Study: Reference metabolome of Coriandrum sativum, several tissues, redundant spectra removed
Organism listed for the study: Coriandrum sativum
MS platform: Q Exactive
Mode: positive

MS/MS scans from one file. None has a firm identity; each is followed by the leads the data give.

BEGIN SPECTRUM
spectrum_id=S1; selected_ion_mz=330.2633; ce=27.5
(55.0551) 55 [C4H7+]
(67.0549) 92 [C5H7+]
(69.0706) 41 [C5H9+]
(79.0548) 32 [C6H7+]
(81.0705) 73 [C6H9+]
(83.0497) 51 [C5H7O+]
(91.0547) 31 [C7H7+]
(93.0703) 47 [C7H9+]
(95.0859) 43 [C7H11+]
(98.9845) 100
(109.1014) 51 [C8H13+]
(173.1172) 55 [C9H17O3+]
(277.2157) 63 [C18H29O2+ loss of 2 H2O + NH3]
(295.2263) 43 [C18H31O3+ loss of H2O + NH3]
END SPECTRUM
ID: Ion C18H36NO4+, likely [M+NH4]+ of C18H32O4; structure open. Estimated probability 0.95.

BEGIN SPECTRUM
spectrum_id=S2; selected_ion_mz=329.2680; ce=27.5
(55.0550) 47 [C4H7+]
(67.0549) 49 [C5H7+]
(69.0706) 54 [C5H9+]
(81.0704) 64 [C6H9+]
(83.0861) 46 [C6H11+]
(93.0703) 44 [C7H9+]
(95.0860) 45 [C7H11+]
(98.9845) 100
(107.0858) 35 [C8H11+]
(121.1013) 67 [C9H13+]
(135.1167) 50 [C10H15+]
(219.2104) 69 [C16H27+]
(237.2211) 60 [C16H29O+ loss of C3H8O3]
(311.2577) 43 [C19H35O3+ loss of H2O]
END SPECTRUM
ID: The ion is C19H37O4+. Class: Glycerolipids. Estimated probability 1.00.

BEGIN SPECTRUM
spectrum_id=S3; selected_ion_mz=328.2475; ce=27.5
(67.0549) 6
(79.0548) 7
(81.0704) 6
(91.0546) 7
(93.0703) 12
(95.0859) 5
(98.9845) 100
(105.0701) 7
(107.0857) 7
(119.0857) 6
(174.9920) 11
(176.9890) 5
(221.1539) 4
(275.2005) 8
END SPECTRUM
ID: Ion C18H34NO4+, likely [M+NH4]+ of C18H30O4; structure open. Some main peaks are unassigned, so the spectrum may be mixed.

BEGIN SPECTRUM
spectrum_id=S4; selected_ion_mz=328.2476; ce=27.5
(67.0549) 23 [C5H7+]
(69.0706) 16 [C5H9+]
(79.0549) 13 [C6H7+]
(81.0704) 45 [C6H9+]
(93.0703) 16 [C7H9+]
(95.0860) 15 [C7H11+]
(98.9845) 100
(107.0858) 13 [C8H11+]
(133.1012) 13 [C10H13+]
(149.1324) 12 [C11H17+]
(195.1379) 23 [C12H19O2+]
(213.1480) 13 [C12H21O3+]
(275.2003) 50 [C18H27O2+ loss of 2 H2O + NH3]
(293.2105) 12 [C18H29O3+ loss of H2O + NH3]
END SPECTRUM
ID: Ion C18H34NO4+, likely [M+NH4]+ of C18H30O4; structure open. Estimated probability 0.82.

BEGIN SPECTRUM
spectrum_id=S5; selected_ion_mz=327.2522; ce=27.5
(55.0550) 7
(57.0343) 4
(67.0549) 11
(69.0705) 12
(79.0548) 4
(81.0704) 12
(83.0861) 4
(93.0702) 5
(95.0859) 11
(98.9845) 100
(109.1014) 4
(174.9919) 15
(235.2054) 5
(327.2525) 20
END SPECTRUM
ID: The ion is C19H35O4+. Some main peaks are unassigned, so the spectrum may be mixed.

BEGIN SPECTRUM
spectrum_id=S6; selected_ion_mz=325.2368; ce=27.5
(67.0550) 77 [C5H7+]
(79.0548) 58 [C6H7+]
(81.0704) 79 [C6H9+]
(91.0546) 29 [C7H7+]
(93.0703) 74 [C7H9+]
(95.0859) 54 [C7H11+]
(107.0858) 41 [C8H11+]
(109.1015) 34 [C8H13+]
(121.1012) 57 [C9H13+]
(135.1167) 55 [C10H15+]
(145.1010) 26 [C11H13+]
(215.1793) 71 [C16H23+]
(233.1897) 100 [C16H25O+ loss of C3H8O3]
(325.2404) 29 [precursor]
END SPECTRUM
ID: Probably MG 16:3, C19H32O4, as [M+H]+. Estimated probability 0.84.

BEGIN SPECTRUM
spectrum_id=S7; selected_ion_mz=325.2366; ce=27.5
(67.0549) 84 [C5H7+]
(79.0548) 52 [C6H7+]
(81.0705) 92 [C6H9+]
(93.0703) 64 [C7H9+]
(95.0859) 59 [C7H11+]
(107.0858) 45 [C8H11+]
(109.1013) 34 [C8H13+]
(121.1012) 47 [C9H13+]
(131.0853) 23 [C10H11+]
(135.1167) 54 [C10H15+]
(149.1326) 27 [C11H17+]
(215.1793) 69 [C16H23+]
(233.1897) 100 [C16H25O+ loss of C3H8O3]
(325.2364) 34 [precursor]
END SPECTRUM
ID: Probably MG 16:3, C19H32O4, as [M+H]+. Estimated probability 0.86.

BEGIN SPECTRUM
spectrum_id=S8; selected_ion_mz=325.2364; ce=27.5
(67.0549) 73 [C5H7+]
(79.0548) 50 [C6H7+]
(81.0704) 77 [C6H9+]
(93.0702) 67 [C7H9+]
(95.0859) 57 [C7H11+]
(107.0857) 40 [C8H11+]
(109.1014) 30 [C8H13+]
(121.1011) 53 [C9H13+]
(133.1010) 25 [C10H13+]
(135.1166) 61 [C10H15+]
(149.1325) 29 [C11H17+]
(215.1790) 66 [C16H23+]
(233.1894) 100 [C16H25O+ loss of C3H8O3]
(325.2350) 31 [precursor]
END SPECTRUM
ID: Probably MG 16:3, C19H32O4, as [M+H]+. Estimated probability 0.84.

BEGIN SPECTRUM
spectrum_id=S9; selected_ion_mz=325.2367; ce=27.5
(67.0549) 100 [C5H7+]
(79.0548) 61 [C6H7+]
(81.0705) 96 [C6H9+]
(93.0703) 77 [C7H9+]
(95.0860) 66 [C7H11+]
(107.0857) 51 [C8H11+]
(109.1015) 44 [C8H13+]
(121.1012) 59 [C9H13+]
(135.1167) 67 [C10H15+]
(149.1323) 33 [C11H17+]
(215.1792) 63 [C16H23+]
(233.1898) 96 [C16H25O+ loss of C3H8O3]
(283.0964) 66
(325.2363) 37 [precursor]
END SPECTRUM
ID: Probably MG 16:3, C19H32O4, as [M+H]+. Estimated probability 0.83.

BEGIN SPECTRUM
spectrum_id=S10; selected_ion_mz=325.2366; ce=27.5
(67.0550) 87 [C5H7+]
(79.0548) 49 [C6H7+]
(81.0704) 89 [C6H9+]
(91.0547) 27 [C7H7+]
(93.0703) 67 [C7H9+]
(95.0859) 58 [C7H11+]
(107.0858) 40 [C8H11+]
(109.1014) 35 [C8H13+]
(121.1012) 51 [C9H13+]
(123.1169) 24 [C9H15+]
(135.1167) 51 [C10H15+]
(215.1792) 65 [C16H23+]
(233.1897) 100 [C16H25O+ loss of C3H8O3]
(325.2366) 34 [precursor]
END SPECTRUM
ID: Probably MG 16:3, C19H32O4, as [M+H]+. Estimated probability 0.85.

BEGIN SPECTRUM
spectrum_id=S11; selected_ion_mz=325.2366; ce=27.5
(67.0549) 92 [C5H7+]
(79.0548) 46 [C6H7+]
(81.0704) 93 [C6H9+]
(93.0703) 68 [C7H9+]
(95.0859) 63 [C7H11+]
(107.0857) 46 [C8H11+]
(109.1012) 36 [C8H13+]
(121.1012) 42 [C9H13+]
(131.0853) 28 [C10H11+]
(135.1166) 55 [C10H15+]
(159.1172) 26 [C12H15+]
(215.1791) 60 [C16H23+]
(233.1897) 100 [C16H25O+ loss of C3H8O3]
(325.2362) 29 [precursor]
END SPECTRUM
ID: Probably MG 16:3, C19H32O4, as [M+H]+. Estimated probability 0.84.

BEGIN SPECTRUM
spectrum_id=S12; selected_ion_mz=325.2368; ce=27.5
(67.0549) 74 [C5H7+]
(79.0548) 58 [C6H7+]
(81.0705) 79 [C6H9+]
(93.0703) 71 [C7H9+]
(95.0860) 54 [C7H11+]
(107.0858) 43 [C8H11+]
(109.1014) 28 [C8H13+]
(121.1013) 56 [C9H13+]
(131.0855) 28 [C10H11+]
(135.1167) 59 [C10H15+]
(149.1324) 27 [C11H17+]
(215.1792) 70 [C16H23+]
(233.1898) 100 [C16H25O+ loss of C3H8O3]
(325.2369) 30 [precursor]
END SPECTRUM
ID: Probably MG 16:3, C19H32O4, as [M+H]+. Estimated probability 0.85.

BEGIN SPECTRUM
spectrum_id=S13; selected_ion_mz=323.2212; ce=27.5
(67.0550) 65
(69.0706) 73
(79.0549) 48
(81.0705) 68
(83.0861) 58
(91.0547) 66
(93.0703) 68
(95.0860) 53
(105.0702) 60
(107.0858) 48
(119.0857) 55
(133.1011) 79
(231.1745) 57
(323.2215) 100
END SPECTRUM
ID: By mass alone: 133.1011 C10H13+, 119.0857 C9H11+, 107.0858 C8H11+, 105.0702 C8H9+, 95.0860 C7H11+, 93.0703 C7H9+, 91.0547 C7H7+, 83.0861 C6H11+, 81.0705 C6H9+, 79.0549 C6H7+, 69.0706 C5H9+, 67.0550 C5H7+.

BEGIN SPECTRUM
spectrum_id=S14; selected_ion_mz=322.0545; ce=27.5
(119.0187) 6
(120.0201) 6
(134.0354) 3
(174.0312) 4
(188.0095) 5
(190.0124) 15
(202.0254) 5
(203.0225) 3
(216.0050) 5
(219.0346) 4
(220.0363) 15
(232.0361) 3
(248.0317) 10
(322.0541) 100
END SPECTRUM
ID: Neutral losses: C5H8O4 to 190.0124.

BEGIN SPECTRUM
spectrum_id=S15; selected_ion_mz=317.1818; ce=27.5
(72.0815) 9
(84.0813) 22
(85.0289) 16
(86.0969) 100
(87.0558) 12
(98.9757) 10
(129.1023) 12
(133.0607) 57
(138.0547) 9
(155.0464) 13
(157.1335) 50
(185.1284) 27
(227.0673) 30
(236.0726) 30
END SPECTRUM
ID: By mass alone: 129.1023 C6H13N2O+, 87.0558 C3H7N2O+, 86.0969 C5H12N+, 85.0289 C4H5O2+, 84.0813 C5H10N+, 72.0815 C4H10N+. Tentative formulas, best first: C13H25N4O5+ (67% of fragment height).

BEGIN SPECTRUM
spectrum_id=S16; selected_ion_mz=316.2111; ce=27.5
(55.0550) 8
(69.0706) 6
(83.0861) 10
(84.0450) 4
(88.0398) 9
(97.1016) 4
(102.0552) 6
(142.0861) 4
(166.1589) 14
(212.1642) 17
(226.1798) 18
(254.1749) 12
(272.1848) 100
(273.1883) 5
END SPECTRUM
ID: Tentative composition C16H30NO5+.

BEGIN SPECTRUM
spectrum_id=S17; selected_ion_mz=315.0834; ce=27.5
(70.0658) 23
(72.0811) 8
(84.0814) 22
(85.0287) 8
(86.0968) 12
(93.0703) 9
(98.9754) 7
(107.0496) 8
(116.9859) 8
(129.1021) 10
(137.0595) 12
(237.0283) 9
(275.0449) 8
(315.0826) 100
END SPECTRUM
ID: By mass alone: 107.0496 C7H7O+, 93.0703 C7H9+, 86.0968 C5H12N+, 85.0287 C4H5O2+, 84.0814 C5H10N+, 72.0811 C4H10N+, 70.0658 C4H8N+.

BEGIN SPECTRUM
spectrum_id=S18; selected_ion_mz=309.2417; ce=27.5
(55.0550) 18 [C4H7+]
(67.0549) 44 [C5H7+]
(69.0706) 31 [C5H9+]
(79.0548) 23 [C6H7+]
(81.0340) 40 [C5H5O+]
(81.0704) 44 [C6H9+]
(93.0703) 27 [C7H9+]
(95.0496) 27 [C6H7O+]
(95.0859) 19 [C7H11+]
(105.0702) 17 [C8H9+]
(107.0858) 20 [C8H11+]
(133.1013) 16 [C10H13+]
(151.1115) 29 [C10H15O+]
(277.2157) 100 [C18H29O2+ loss of CH4O]
END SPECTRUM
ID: A weak lead: FA 18:3;O methyl ester, C19H32O3, [M+H]+. Estimated probability 0.63.

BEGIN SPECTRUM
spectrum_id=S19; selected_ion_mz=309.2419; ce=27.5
(55.0550) 19 [C4H7+]
(67.0549) 37 [C5H7+]
(71.0862) 43 [C5H11+]
(79.0548) 42 [C6H7+]
(81.0704) 52 [C6H9+]
(91.0546) 24 [C7H7+]
(93.0703) 58 [C7H9+]
(95.0859) 40 [C7H11+]
(99.0807) 41 [C6H11O+]
(107.0857) 30 [C8H11+]
(121.1013) 29 [C9H13+]
(135.1167) 33 [C10H15+]
(179.1428) 100 [C12H19O+]
(277.2159) 70 [C18H29O2+ loss of CH4O]
END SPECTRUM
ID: A weak lead: FA 18:3;O methyl ester, C19H32O3, [M+H]+. Estimated probability 0.65.

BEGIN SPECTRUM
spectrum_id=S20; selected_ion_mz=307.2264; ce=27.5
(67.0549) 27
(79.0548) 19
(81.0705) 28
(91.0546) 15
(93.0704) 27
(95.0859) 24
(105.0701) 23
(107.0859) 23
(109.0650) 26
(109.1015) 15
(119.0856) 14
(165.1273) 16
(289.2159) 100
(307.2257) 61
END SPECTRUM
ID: Neutral losses: H2O to 289.2159. By mass alone: 119.0856 C9H11+, 109.1015 C8H13+, 109.0650 C7H9O+, 107.0859 C8H11+, 105.0701 C8H9+, 95.0859 C7H11+, 93.0704 C7H9+, 91.0546 C7H7+, 81.0705 C6H9+, 79.0548 C6H7+, 67.0549 C5H7+.

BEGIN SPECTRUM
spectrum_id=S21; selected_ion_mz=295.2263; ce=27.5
(55.0550) 18 [C4H7+]
(67.0549) 41 [C5H7+]
(69.0706) 31 [C5H9+]
(79.0548) 26 [C6H7+]
(81.0341) 55 [C5H5O+]
(81.0704) 38 [C6H9+]
(83.0496) 15 [C5H7O+]
(91.0547) 17 [C7H7+]
(93.0703) 31 [C7H9+]
(95.0495) 29 [C6H7O+]
(95.0858) 15 [C7H11+]
(107.0857) 21 [C8H11+]
(151.1116) 40 [C10H15O+]
(277.2158) 100 [C18H29O2+ loss of H2O]
END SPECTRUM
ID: A weak lead: FA 18:3;O, C18H30O3, [M+H]+. Estimated probability 0.56.

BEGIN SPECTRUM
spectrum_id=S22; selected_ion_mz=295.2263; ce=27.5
(55.0551) 36 [C4H7+]
(67.0549) 62 [C5H7+]
(69.0706) 32 [C5H9+]
(71.0862) 31 [C5H11+]
(79.0548) 39 [C6H7+]
(81.0705) 73 [C6H9+]
(83.0860) 27 [C6H11+]
(91.0547) 33 [C7H7+]
(93.0703) 41 [C7H9+]
(95.0860) 43 [C7H11+]
(111.0806) 31 [C7H11O+]
(223.0862) 47
(277.2161) 100 [C18H29O2+ loss of H2O]
(295.2271) 61 [precursor]
END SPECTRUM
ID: A weak lead: FA 18:3;O, C18H30O3, [M+H]+. Estimated probability 0.54.

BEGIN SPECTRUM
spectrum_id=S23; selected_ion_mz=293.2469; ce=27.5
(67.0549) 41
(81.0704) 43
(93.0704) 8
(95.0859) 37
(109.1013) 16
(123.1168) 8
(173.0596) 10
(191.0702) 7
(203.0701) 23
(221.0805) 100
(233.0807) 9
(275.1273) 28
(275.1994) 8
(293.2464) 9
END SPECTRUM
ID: The ion is C19H33O2+.

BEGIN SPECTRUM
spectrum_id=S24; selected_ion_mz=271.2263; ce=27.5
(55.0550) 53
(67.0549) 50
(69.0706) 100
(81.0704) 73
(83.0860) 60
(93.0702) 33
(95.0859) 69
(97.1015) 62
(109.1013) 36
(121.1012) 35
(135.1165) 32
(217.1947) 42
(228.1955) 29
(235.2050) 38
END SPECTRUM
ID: Neutral losses: 2 H2O to 235.2050, 3 H2O to 217.1947. By mass alone: 109.1013 C8H13+, 97.1015 C7H13+, 95.0859 C7H11+, 83.0860 C6H11+, 81.0704 C6H9+, 69.0706 C5H9+, 67.0549 C5H7+.

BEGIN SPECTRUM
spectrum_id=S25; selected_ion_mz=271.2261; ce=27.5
(55.0550) 53 [C4H7+]
(67.0550) 43 [C5H7+]
(69.0706) 85 [C5H9+]
(81.0704) 73 [C6H9+]
(83.0861) 66 [C6H11+]
(93.0704) 28 [C7H9+]
(95.0860) 67 [C7H11+]
(97.1016) 62 [C7H13+]
(109.1014) 31 [C8H13+]
(121.1012) 31 [C9H13+]
(217.1949) 42 [C16H25+ loss of 3 H2O]
(235.0148) 59
(235.2054) 43 [C16H27O+ loss of 2 H2O]
(244.0205) 100
END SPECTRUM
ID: The ion is C16H31O3+. Class: Fatty Acyls. Estimated probability 1.00.

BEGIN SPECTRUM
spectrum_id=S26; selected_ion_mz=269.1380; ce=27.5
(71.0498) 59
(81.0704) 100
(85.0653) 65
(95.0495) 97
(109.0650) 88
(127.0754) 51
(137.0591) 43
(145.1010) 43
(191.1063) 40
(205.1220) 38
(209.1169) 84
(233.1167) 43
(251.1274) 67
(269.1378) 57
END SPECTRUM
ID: Neutral losses: H2O to 251.1274, 2 H2O to 233.1167, C2H4O2 to 209.1169, CH2O2 + H2O to 205.1220. By mass alone: 145.1010 C11H13+, 127.0754 C7H11O2+, 109.0650 C7H9O+, 95.0495 C6H7O+, 85.0653 C5H9O+, 81.0704 C6H9+, 71.0498 C4H7O+.

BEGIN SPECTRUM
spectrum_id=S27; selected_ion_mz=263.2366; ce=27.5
(55.0551) 15 [C4H7+]
(67.0550) 93 [C5H7+]
(69.0706) 19 [C5H9+]
(79.0548) 23 [C6H7+]
(81.0705) 100 [C6H9+]
(91.0547) 17 [C7H7+]
(93.0703) 25 [C7H9+]
(95.0860) 81 [C7H11+]
(107.0858) 14 [C8H11+]
(109.1014) 38 [C8H13+]
(121.1013) 15 [C9H13+]
(123.1169) 19 [C9H15+]
(245.2265) 28 [C18H29+ loss of H2O]
(263.2368) 81 [precursor]
END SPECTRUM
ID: The ion is C18H31O+. Class: Fatty Acyls. Estimated probability 1.00.

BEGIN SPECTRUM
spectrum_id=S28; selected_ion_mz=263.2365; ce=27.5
(67.0549) 92 [C5H7+]
(69.0706) 19 [C5H9+]
(79.0548) 24 [C6H7+]
(81.0704) 98 [C6H9+]
(93.0703) 27 [C7H9+]
(95.0859) 93 [C7H11+]
(107.0857) 19 [C8H11+]
(109.1014) 51 [C8H13+]
(111.0442) 37
(121.1012) 19 [C9H13+]
(123.1169) 22 [C9H15+]
(207.0650) 36
(245.2261) 40 [C18H29+ loss of H2O]
(263.2366) 100 [precursor]
END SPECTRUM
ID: The ion is C18H31O+. Class: Fatty Acyls. Estimated probability 1.00.

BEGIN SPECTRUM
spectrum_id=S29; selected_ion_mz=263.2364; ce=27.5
(67.0549) 85 [C5H7+]
(69.0705) 16 [C5H9+]
(79.0547) 19 [C6H7+]
(81.0704) 100 [C6H9+]
(83.0861) 15 [C6H11+]
(91.0547) 15 [C7H7+]
(93.0703) 21 [C7H9+]
(95.0859) 86 [C7H11+]
(109.1014) 46 [C8H13+]
(121.1012) 20 [C9H13+]
(123.1168) 19 [C9H15+]
(207.0649) 27
(245.2261) 36 [C18H29+ loss of H2O]
(263.2365) 100 [precursor]
END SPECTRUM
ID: The ion is C18H31O+. Class: Fatty Acyls. Estimated probability 1.00.
